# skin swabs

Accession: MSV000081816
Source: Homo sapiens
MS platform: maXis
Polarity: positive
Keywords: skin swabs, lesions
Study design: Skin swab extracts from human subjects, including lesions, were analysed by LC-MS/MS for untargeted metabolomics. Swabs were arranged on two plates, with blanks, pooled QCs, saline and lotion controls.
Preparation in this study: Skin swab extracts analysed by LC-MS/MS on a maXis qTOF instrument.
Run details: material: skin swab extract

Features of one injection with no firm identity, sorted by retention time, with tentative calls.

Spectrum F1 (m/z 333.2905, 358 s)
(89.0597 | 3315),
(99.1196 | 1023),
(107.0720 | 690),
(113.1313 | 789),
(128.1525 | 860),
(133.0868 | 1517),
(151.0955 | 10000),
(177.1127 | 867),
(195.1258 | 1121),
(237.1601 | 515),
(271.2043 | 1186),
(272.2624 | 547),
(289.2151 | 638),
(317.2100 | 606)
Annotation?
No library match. No confident formula. Small ions: 113.1313 C8H17+, 89.0597 C4H9O2+. Commonly read as 89.0597 (polyethylene glycol unit), though other structures fit.

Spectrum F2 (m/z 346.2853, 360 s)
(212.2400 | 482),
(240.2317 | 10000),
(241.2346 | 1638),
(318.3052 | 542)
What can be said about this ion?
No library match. Candidate ion formulas, none certain: C21H36N3O+ (score 0.23, explains 52%).

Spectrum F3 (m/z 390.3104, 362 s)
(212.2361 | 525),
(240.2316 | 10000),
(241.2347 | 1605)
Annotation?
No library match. Candidate ion formulas, none certain: C23H40N3O2+ (score 0.29, explains 61%).

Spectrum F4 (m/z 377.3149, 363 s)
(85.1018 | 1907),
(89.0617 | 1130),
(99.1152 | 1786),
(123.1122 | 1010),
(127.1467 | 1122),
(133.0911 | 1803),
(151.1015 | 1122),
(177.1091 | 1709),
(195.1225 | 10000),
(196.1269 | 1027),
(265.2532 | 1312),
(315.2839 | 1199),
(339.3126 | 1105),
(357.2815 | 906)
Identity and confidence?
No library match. No confident formula. Small ions: 127.1467 C9H19+, 99.1152 C7H15+, 85.1018 C6H13+.

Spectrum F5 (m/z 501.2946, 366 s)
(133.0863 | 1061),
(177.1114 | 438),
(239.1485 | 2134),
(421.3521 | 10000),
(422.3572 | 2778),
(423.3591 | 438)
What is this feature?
Ion formula probably C24H47NaO7P+. Another ion of the same compound would help confirm this. Some main peaks are unassigned, so the spectrum may be mixed.

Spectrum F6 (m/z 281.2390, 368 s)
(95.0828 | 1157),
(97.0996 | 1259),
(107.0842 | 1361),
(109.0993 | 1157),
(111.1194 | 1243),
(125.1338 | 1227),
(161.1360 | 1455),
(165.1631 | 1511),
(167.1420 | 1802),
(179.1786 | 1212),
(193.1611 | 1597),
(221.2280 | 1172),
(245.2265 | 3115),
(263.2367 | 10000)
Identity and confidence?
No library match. No confident formula.

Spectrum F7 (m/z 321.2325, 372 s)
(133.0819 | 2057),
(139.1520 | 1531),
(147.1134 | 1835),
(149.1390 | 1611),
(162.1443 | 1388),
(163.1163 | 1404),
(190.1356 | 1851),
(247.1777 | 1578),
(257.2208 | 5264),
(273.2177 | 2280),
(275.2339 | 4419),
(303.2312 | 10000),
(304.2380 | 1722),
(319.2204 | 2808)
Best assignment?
Ion formula probably C20H31O3+. What was isolated is the M+2 isotope of that ion.

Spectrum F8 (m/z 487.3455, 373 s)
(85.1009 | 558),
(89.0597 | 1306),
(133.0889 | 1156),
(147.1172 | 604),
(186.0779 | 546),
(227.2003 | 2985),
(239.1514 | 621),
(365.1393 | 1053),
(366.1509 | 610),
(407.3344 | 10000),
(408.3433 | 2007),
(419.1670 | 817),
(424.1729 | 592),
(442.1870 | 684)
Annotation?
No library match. No confident formula. Small ions: 89.0597 C4H9O2+, 85.1009 C6H13+.

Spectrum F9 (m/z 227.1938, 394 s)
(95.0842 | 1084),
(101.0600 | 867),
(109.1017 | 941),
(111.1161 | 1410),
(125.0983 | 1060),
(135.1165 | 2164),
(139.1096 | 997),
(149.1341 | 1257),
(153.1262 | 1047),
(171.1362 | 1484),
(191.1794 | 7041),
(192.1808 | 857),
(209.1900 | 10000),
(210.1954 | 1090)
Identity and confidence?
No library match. No confident formula.

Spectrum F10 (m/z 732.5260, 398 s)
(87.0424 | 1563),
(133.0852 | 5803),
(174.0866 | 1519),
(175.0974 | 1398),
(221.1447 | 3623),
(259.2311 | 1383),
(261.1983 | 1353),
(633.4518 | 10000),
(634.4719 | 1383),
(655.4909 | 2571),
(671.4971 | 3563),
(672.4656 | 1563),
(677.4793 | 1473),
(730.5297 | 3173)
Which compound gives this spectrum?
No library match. No confident formula. Small ions: 87.0424 C4H7O2+.

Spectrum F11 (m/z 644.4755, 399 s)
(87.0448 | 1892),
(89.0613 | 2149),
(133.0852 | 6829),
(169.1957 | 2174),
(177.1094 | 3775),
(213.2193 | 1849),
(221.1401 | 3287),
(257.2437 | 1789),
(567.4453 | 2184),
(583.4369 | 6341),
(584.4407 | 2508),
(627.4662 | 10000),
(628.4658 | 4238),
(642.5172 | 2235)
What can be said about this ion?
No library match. No confident formula. Small ions: 169.1957 C12H25+, 89.0613 C4H9O2+, 87.0448 C4H7O2+. Commonly read as 89.0613 (polyethylene glycol unit), though other structures fit.

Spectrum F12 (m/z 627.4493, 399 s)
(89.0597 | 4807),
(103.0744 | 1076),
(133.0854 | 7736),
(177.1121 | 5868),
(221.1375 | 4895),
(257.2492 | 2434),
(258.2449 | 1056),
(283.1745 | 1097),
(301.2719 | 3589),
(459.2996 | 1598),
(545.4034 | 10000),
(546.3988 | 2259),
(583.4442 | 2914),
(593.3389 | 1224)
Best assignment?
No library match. No confident formula. Small ions: 89.0597 C4H9O2+. Commonly read as 89.0597 (polyethylene glycol unit), though other structures fit.

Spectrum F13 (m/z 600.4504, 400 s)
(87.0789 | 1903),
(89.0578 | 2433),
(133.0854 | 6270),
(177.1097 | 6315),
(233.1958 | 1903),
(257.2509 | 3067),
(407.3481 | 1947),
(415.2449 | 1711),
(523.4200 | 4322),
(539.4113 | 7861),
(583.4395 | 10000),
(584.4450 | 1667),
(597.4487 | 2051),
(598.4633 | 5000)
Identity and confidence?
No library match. No confident formula. Small ions: 89.0578 C4H9O2+. Commonly read as 89.0578 (polyethylene glycol unit), though other structures fit.

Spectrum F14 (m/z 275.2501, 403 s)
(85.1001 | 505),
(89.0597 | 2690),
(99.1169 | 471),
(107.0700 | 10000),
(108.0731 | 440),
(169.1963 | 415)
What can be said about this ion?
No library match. No confident formula. Small ions: 85.1001 C6H13+.

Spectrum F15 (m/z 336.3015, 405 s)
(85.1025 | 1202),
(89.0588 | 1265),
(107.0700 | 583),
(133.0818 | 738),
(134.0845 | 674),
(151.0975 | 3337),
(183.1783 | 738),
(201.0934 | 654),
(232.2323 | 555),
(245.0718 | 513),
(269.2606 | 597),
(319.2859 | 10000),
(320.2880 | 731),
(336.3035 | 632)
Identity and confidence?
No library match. No confident formula. Small ions: 89.0588 C4H9O2+, 85.1025 C6H13+.

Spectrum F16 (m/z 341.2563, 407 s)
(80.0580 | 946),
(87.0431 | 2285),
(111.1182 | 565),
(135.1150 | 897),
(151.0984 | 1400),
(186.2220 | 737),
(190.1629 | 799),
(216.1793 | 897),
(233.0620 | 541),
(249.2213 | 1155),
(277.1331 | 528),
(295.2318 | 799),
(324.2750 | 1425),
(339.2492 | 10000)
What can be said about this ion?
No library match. No confident formula. Small ions: 111.1182 C8H15+, 87.0431 C4H7O2+.

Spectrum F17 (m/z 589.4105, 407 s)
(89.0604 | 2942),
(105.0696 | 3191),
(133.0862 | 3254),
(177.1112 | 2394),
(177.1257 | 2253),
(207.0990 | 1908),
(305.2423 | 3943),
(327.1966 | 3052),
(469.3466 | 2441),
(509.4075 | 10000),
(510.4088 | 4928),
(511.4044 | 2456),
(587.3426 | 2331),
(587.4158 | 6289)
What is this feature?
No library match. No confident formula. Small ions: 89.0604 C4H9O2+. Commonly read as 89.0604 (polyethylene glycol unit), though other structures fit.

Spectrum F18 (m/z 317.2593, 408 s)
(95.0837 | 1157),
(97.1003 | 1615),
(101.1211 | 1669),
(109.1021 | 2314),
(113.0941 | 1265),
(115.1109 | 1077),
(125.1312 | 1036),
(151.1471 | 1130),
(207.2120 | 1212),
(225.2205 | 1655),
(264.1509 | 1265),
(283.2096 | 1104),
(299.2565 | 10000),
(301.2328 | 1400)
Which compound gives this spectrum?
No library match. No confident formula. Small ions: 125.1312 C9H17+, 109.1021 C8H13+, 97.1003 C7H13+.

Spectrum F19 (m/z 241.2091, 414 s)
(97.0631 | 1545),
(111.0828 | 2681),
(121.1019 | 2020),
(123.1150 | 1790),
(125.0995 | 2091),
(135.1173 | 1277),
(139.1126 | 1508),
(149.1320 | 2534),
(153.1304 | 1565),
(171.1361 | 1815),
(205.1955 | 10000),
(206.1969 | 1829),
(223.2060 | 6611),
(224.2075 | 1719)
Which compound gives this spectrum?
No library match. No confident formula.

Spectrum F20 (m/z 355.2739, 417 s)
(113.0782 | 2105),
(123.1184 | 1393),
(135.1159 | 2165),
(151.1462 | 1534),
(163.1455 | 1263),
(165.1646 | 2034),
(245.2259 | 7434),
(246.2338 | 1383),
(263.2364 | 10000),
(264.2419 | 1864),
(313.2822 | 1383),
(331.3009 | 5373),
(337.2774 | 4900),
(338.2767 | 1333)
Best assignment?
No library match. No confident formula. Small ions: 165.1646 C12H21+, 123.1184 C9H15+.

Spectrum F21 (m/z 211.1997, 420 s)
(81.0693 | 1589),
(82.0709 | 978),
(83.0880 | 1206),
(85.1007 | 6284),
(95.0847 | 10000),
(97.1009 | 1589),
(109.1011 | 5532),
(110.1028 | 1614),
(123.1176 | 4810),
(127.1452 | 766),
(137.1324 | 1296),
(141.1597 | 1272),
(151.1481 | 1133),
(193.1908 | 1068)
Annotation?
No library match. No confident formula. Precursor loses H2O to 193.1908.

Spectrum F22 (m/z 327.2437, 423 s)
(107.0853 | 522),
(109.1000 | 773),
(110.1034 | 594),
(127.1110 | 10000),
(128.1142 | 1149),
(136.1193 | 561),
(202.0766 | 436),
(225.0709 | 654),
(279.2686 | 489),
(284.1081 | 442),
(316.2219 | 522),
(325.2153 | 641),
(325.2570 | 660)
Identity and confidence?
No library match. Candidate ion formulas, none certain: C21H31N2O+ (score 0.08, explains 35%).

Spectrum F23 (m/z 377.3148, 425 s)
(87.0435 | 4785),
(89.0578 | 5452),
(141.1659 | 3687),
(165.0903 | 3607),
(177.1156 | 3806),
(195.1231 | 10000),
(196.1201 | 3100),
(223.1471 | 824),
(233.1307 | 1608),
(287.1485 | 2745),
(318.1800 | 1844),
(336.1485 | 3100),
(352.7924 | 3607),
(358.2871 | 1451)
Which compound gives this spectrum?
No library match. Candidate ion formulas, none certain: C23H41N2O2+ (score 0.31, explains 53%). Small ions: 89.0578 C4H9O2+, 87.0435 C4H7O2+. Commonly read as 89.0578 (polyethylene glycol unit), though other structures fit.

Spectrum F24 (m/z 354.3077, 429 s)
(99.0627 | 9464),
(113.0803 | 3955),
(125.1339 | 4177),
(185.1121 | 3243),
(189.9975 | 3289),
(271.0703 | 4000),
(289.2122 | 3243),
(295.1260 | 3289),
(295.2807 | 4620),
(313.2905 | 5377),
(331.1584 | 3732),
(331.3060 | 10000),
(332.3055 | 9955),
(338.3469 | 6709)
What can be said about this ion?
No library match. No confident formula. Small ions: 125.1339 C9H17+, 113.0803 C4H9N4+.

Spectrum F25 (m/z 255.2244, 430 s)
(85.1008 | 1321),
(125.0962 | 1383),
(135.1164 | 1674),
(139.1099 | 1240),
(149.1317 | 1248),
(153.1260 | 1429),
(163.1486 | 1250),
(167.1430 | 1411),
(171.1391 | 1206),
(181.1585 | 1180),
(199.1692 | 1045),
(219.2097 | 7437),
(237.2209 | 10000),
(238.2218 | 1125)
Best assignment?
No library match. No confident formula.

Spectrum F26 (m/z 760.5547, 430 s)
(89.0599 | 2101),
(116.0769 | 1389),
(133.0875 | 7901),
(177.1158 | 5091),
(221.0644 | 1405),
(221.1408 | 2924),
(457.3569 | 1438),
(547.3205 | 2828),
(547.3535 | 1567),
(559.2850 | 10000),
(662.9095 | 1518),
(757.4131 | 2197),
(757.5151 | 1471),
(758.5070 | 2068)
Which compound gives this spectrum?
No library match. No confident formula. Small ions: 89.0599 C4H9O2+. Commonly read as 89.0599 (polyethylene glycol unit), though other structures fit.

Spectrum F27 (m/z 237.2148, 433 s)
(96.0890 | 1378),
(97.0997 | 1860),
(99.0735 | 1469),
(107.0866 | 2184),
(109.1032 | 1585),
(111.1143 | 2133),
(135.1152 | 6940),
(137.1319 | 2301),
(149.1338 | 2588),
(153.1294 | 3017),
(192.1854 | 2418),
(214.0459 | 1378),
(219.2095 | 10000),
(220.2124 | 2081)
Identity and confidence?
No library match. No confident formula.

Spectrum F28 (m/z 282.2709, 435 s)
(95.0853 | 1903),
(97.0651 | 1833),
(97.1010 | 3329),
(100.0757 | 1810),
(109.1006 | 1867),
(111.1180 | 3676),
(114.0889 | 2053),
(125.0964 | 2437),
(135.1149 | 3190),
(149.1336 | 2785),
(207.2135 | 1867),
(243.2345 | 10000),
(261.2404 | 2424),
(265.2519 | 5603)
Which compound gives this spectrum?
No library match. No confident formula.

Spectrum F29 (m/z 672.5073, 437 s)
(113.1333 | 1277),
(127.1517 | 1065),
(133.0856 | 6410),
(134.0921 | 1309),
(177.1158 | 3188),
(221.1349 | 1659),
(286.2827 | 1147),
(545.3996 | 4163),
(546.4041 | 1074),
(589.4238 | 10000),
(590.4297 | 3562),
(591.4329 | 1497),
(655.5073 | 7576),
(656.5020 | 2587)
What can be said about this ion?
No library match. No confident formula. Small ions: 113.1333 C8H17+.
